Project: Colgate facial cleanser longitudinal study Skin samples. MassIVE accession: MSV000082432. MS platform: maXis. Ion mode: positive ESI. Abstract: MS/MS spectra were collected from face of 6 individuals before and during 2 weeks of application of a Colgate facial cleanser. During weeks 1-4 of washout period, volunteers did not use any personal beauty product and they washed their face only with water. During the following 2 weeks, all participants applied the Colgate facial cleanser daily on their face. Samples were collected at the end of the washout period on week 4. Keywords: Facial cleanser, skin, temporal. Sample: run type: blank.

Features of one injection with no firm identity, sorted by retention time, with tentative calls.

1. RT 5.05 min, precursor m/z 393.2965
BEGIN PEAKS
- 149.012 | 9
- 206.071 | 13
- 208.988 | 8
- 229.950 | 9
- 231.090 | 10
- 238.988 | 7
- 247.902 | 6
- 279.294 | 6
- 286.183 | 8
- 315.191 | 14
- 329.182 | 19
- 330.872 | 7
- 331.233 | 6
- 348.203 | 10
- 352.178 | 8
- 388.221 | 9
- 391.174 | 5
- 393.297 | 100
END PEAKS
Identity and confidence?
Best ion formula, uncertain: C22H42NaO4+. This ion alone may not settle the call.

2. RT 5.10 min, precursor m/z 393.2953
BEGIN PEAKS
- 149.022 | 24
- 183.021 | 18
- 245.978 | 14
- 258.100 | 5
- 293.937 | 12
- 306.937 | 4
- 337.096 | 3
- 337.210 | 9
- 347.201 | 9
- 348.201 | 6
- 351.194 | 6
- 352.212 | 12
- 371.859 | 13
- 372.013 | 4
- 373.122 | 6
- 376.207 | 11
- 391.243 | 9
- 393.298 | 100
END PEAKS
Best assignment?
Best ion formula, uncertain: C22H42NaO4+. This ion alone may not settle the call.

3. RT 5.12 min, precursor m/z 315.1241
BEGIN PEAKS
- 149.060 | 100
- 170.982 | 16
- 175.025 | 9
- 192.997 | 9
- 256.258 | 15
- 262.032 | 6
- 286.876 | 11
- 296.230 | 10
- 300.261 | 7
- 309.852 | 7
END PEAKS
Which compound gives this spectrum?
Tentatively Diethylene glycol dibenzoate, O=C(OCCOCCOC(=O)c1ccccc1)c1ccccc1 (C18H18O5, [M+H]+). This scan alone may not settle the call.
Peak formulas, by exact mass: 149.060 = C9H9O2+
Structure candidates for C18H18O5 [M+H]+, most likely first: 63% Diethylene glycol dibenzoate, O=C(OCCOCCOC(=O)c1ccccc1)c1ccccc1; 37% other

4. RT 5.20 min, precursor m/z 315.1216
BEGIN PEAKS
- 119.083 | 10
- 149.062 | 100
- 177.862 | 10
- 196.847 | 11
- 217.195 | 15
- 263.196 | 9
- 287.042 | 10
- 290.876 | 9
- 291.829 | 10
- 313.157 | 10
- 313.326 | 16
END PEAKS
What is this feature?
Best ion formula, uncertain: C18H19O5+. This scan alone may not settle the call. Much of the strong signal is not assigned to this ion.

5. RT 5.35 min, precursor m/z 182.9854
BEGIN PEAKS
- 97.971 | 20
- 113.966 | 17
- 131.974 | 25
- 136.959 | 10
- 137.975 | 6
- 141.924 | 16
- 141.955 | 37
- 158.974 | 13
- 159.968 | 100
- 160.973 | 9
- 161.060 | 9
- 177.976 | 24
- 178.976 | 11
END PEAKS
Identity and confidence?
Reads as inorganic or metal-containing ion.

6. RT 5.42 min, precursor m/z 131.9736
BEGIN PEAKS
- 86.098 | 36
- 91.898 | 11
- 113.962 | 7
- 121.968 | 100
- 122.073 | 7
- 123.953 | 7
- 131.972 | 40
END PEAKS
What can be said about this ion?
Reads as inorganic or metal-containing ion. This scan alone may not settle the call.

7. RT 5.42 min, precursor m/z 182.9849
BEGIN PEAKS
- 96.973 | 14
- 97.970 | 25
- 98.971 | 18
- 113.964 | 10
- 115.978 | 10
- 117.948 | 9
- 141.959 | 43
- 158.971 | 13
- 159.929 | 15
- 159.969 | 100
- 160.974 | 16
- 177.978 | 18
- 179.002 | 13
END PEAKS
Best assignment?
Reads as inorganic or metal-containing ion.

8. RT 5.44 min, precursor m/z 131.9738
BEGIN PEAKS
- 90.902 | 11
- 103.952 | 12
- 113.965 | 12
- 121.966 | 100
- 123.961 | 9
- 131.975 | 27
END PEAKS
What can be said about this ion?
Reads as inorganic or metal-containing ion.

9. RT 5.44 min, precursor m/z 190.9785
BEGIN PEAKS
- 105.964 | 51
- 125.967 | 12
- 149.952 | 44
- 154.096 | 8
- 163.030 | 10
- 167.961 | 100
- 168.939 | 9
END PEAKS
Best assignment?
Reads as inorganic or metal-containing ion.

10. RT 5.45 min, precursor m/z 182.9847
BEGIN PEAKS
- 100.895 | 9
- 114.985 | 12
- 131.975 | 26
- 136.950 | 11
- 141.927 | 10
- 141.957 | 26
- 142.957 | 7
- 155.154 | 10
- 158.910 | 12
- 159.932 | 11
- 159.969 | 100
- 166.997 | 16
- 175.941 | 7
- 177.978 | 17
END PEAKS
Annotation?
Reads as inorganic or metal-containing ion.

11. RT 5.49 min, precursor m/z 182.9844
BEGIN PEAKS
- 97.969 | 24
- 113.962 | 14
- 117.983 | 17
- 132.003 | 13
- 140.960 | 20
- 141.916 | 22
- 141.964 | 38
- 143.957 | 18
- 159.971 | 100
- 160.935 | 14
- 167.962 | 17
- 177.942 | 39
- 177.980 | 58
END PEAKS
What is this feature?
Reads as inorganic or metal-containing ion. This scan alone may not settle the call.

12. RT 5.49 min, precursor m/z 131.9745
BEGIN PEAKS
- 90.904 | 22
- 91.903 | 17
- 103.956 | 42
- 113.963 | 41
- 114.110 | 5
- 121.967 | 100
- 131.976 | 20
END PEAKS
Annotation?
Reads as inorganic or metal-containing ion.

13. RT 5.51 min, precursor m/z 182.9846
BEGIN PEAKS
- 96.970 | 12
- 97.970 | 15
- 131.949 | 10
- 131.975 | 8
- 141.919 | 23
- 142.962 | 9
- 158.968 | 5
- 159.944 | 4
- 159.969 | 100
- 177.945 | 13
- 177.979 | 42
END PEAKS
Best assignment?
Reads as inorganic or metal-containing ion.

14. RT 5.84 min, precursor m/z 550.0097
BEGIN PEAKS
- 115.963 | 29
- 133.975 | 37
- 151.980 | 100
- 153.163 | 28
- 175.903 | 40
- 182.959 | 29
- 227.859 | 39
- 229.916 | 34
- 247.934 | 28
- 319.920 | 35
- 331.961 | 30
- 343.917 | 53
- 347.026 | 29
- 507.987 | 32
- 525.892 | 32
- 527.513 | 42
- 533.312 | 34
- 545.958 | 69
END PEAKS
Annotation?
Not annotated.

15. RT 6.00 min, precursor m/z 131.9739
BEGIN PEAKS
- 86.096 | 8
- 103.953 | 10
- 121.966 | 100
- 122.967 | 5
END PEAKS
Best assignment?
Reads as iron adduct ion (FeC2H6NO2+). This scan alone may not settle the call.

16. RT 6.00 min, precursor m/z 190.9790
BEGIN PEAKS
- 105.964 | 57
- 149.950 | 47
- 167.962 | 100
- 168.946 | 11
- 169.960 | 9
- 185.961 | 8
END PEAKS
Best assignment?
Reads as inorganic or metal-containing ion.

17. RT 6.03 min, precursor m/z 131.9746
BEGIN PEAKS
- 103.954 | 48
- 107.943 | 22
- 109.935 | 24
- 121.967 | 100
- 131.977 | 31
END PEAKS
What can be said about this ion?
Reads as iron adduct ion (FeC2H6NO2+). This scan alone may not settle the call.

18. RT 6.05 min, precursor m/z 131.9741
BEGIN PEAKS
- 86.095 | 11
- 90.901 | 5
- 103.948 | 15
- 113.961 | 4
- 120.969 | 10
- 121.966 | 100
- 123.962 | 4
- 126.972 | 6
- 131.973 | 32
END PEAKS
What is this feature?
Reads as inorganic or metal-containing ion.

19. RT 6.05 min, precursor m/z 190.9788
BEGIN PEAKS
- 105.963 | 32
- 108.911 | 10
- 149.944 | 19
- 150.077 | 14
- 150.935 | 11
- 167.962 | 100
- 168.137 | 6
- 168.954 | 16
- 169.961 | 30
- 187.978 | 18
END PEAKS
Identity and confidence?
Reads as inorganic or metal-containing ion.

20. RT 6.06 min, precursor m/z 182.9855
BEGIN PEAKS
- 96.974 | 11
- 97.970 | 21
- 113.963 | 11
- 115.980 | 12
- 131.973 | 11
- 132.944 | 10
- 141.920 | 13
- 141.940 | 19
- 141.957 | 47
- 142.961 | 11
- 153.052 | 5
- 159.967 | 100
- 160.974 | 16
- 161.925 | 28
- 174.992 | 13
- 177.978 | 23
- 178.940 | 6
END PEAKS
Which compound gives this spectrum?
Reads as inorganic or metal-containing ion.

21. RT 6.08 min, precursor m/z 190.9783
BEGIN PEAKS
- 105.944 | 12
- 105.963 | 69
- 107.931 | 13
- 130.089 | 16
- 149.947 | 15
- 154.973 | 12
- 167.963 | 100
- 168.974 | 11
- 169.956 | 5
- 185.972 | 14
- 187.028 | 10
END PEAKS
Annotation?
Reads as inorganic or metal-containing ion.

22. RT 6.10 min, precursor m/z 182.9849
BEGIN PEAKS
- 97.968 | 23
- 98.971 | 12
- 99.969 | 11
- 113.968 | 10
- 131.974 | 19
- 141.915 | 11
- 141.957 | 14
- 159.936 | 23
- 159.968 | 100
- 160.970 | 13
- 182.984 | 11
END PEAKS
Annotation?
Reads as inorganic or metal-containing ion.

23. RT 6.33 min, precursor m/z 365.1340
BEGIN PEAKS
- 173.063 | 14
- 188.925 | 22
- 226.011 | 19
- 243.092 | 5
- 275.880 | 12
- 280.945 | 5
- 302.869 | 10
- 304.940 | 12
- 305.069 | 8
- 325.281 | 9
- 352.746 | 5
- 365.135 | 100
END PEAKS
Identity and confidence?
Best ion formula, uncertain: C20H22NaO5+. This ion alone may not settle the call.

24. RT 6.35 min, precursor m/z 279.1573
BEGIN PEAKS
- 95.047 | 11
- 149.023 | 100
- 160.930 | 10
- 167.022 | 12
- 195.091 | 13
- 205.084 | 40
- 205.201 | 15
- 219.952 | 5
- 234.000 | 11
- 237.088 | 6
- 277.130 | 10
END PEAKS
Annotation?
Tentatively Dibutyl phthalate, CCCCOC(=O)c1ccccc1C(=O)OCCCC or a related isomer (C16H22O4, [M+H]+). Likely class: Benzene and substituted derivatives.
Peak formulas, by exact mass: 149.023 = C8H5O3+; 205.084 = C12H13O3+ loss of C4H10O
Structure candidates for C16H22O4 [M+H]+, most likely first: 39% Dibutyl phthalate, CCCCOC(=O)c1ccccc1C(=O)OCCCC; 10% Butyl isobutyl phthalate, CCCCOC(=O)c1ccccc1C(=O)OCC(C)C; 51% other

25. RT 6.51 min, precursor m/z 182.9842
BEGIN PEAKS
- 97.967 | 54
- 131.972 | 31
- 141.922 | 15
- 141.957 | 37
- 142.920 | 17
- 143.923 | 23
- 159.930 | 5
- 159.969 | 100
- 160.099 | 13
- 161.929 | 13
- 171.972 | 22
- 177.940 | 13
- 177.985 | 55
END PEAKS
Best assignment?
Reads as inorganic or metal-containing ion. This scan alone may not settle the call.
